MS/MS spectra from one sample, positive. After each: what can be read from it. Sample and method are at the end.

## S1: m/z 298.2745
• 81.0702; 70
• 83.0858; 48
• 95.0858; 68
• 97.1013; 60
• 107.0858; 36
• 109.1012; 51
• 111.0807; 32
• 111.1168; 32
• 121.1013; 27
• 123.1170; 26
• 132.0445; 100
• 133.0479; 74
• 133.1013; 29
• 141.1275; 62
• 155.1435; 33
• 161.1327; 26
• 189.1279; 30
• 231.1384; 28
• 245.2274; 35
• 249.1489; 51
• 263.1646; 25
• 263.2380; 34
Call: The ion is C18H36NO2+. Observed at 9.5 min.
Assigned peaks: 263.2380 C18H31O+ (H2O + NH3 lost) | 245.2274 C18H29+ (2 H2O + NH3 lost) | 161.1327 C12H17+ | 155.1435 C10H19O+ | 141.1275 C9H17O+ | 133.1013 C10H13+ | 123.1170 C9H15+ | 121.1013 C9H13+ | 111.1168 C8H15+ | 111.0807 C7H11O+ | 109.1012 C8H13+ | 107.0858 C8H11+ | 97.1013 C7H13+ | 95.0858 C7H11+ | 83.0858 C6H11+ | 81.0702 C6H9+

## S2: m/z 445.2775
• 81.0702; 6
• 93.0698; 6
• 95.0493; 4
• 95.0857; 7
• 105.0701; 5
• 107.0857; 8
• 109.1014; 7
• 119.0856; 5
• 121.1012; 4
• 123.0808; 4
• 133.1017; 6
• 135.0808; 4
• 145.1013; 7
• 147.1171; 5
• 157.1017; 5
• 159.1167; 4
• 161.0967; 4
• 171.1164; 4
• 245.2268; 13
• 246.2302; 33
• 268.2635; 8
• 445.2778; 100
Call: By mass alone: 159.1167 C12H15+, 157.1017 C12H13+, 147.1171 C11H15+, 145.1013 C11H13+, 135.0808 C9H11O+, 133.1017 C10H13+, 123.0808 C8H11O+, 121.1012 C9H13+, 119.0856 C9H11+, 109.1014 C8H13+, 107.0857 C8H11+, 105.0701 C8H9+, 95.0857 C7H11+, 95.0493 C6H7O+, 93.0698 C7H9+, 81.0702 C6H9+. No confident formula. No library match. Observed at 9.7 min.

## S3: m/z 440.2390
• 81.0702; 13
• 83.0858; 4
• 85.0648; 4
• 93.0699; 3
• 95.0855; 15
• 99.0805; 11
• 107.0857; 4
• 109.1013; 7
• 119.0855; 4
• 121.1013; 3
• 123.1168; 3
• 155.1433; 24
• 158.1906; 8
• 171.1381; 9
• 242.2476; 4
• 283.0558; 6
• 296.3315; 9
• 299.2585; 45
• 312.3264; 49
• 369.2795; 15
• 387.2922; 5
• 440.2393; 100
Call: By mass alone: 171.1381 C10H19O2+, 158.1906 C10H24N+, 155.1433 C10H19O+, 123.1168 C9H15+, 121.1013 C9H13+, 119.0855 C9H11+, 109.1013 C8H13+, 107.0857 C8H11+, 99.0805 C6H11O+, 95.0855 C7H11+, 93.0699 C7H9+, 85.0648 C5H9O+, 83.0858 C6H11+, 81.0702 C6H9+. No confident formula. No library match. Observed at 9.9 min.

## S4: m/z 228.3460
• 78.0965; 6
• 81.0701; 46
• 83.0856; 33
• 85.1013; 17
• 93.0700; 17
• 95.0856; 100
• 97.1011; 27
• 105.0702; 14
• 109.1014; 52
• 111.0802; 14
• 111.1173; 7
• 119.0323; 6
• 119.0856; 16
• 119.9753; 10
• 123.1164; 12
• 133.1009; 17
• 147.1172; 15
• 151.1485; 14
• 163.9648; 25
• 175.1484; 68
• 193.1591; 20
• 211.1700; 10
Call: No confident formula. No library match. Observed at 10.1 min.

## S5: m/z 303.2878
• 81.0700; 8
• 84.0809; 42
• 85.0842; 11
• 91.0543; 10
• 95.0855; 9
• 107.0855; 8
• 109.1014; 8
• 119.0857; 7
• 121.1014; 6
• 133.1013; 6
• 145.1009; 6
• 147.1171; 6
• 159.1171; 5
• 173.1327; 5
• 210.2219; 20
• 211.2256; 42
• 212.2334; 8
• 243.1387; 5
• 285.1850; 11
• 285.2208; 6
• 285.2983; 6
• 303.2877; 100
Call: Likely formula C21H36N ([M]+, ion C21H36N+). What was isolated is the M+1 isotope of that ion. Observed at 10.2 min.

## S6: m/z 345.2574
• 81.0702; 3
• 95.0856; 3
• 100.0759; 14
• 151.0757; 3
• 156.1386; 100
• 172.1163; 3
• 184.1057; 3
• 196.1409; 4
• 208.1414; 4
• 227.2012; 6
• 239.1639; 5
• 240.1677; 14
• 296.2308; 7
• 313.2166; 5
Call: By mass alone: 156.1386 C9H18NO+, 100.0759 C5H10NO+. No confident formula. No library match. Observed at 11.1 min.

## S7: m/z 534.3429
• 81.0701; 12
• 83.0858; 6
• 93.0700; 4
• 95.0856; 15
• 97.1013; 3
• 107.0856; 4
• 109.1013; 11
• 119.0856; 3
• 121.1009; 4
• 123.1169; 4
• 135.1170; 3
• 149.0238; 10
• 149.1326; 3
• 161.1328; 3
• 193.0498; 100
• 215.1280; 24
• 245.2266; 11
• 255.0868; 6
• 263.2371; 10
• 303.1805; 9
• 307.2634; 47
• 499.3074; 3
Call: Likely formula C30H44O7 ([M+NH4]+, ion C30H48NO7+). Observed at 11.7 min.
Assigned peaks: 307.2634 C20H35O2+ | 303.1805 C15H27O6+ | 263.2371 C18H31O+ | 255.0868 C12H15O6+ | 245.2266 C18H29+ | 215.1280 C11H19O4+ | 193.0498 C10H9O4+ | 149.0238 C8H5O3+ | 123.1169 C9H15+ | 121.1009 C9H13+ | 109.1013 C8H13+ | 95.0856 C7H11+ | 83.0858 C6H11+ | 81.0701 C6H9+

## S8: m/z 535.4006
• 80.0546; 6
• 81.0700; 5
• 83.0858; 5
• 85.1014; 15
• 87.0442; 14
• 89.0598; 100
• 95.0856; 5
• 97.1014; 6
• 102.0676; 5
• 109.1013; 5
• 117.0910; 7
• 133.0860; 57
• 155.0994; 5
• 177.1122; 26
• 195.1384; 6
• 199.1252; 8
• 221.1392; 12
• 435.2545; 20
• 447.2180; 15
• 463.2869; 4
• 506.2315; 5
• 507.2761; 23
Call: By mass alone: 133.0860 C6H13O3+, 117.0910 C6H13O2+, 97.1014 C7H13+, 89.0598 C4H9O2+, 87.0442 C4H7O2+, 85.1014 C6H13+. Often a marker: 133.0860 (polyethylene glycol unit), 89.0598 (polyethylene glycol unit); isomers are possible. No confident formula. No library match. Observed at 11.7 min.

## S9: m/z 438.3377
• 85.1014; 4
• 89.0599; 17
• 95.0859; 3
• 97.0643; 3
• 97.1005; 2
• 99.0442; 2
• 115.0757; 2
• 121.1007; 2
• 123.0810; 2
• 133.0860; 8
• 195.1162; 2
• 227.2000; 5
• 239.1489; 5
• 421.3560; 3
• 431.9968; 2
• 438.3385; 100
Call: By mass alone: 133.0860 C6H13O3+, 123.0810 C8H11O+, 115.0757 C6H11O2+, 99.0442 C5H7O2+, 95.0859 C7H11+, 89.0599 C4H9O2+, 85.1014 C6H13+. Often a marker: 133.0860 (polyethylene glycol unit), 89.0599 (polyethylene glycol unit); isomers are possible. No confident formula. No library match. Observed at 12.0 min.

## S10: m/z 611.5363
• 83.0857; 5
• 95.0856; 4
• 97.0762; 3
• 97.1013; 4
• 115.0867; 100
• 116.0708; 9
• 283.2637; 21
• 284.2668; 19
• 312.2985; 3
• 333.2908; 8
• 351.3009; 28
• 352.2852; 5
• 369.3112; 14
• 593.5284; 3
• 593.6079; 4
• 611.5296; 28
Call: [M+H]+ of C36H70N2O5; a weak lead is 5-amino-2-(9-tridecanoyloxyoctadecanoylamino)pentanoic acid, CCCCCCCCCCCCC(=O)OC(CCCCCCCCC)CCCCCCCC(=O)NC(CCCN)C(=O)O or something close to it. Class: Carboxylic acids and derivatives. Observed at 13.0 min.
Assigned peaks: 611.5296 C36H71N2O5+ precursor | 369.3112 C21H41N2O3+ | 352.2852 C21H38NO3+ | 351.3009 C21H39N2O2+ | 333.2908 C21H37N2O+ | 283.2637 C18H35O2+ | 116.0708 C5H10NO2+ | 115.0867 C5H11N2O+ | 95.0856 C7H11+ | 83.0857 C6H11+

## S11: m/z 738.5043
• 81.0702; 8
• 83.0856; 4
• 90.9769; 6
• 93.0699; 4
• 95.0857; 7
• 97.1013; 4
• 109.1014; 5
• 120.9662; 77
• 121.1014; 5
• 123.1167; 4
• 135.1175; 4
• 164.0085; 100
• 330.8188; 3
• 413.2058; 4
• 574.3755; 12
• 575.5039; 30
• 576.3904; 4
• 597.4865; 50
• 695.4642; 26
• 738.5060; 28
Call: Likely formula C39H74NO8P ([M+Na]+, ion C39H74NNaO8P+). Class: Glycerophospholipids. Observed at 13.1 min.
Assigned peaks: 738.5060 C39H74NNaO8P+ precursor | 695.4642 C37H69NaO8P+ (C2H5N lost) | 575.5039 C37H67O4+ | 164.0085 C2H8NNaO4P+ | 135.1175 C10H15+ | 121.1014 C9H13+ | 109.1014 C8H13+ | 95.0857 C7H11+ | 83.0856 C6H11+ | 81.0702 C6H9+

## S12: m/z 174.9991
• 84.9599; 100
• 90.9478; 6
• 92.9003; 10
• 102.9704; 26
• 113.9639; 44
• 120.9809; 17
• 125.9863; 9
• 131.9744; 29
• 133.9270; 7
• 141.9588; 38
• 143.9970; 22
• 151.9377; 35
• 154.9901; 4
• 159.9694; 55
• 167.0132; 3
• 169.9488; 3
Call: Likely inorganic or metal-containing ion. Observed at 13.2 min.

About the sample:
Source given for the study: environmental samples
MS platform: Q Exactive
Preparation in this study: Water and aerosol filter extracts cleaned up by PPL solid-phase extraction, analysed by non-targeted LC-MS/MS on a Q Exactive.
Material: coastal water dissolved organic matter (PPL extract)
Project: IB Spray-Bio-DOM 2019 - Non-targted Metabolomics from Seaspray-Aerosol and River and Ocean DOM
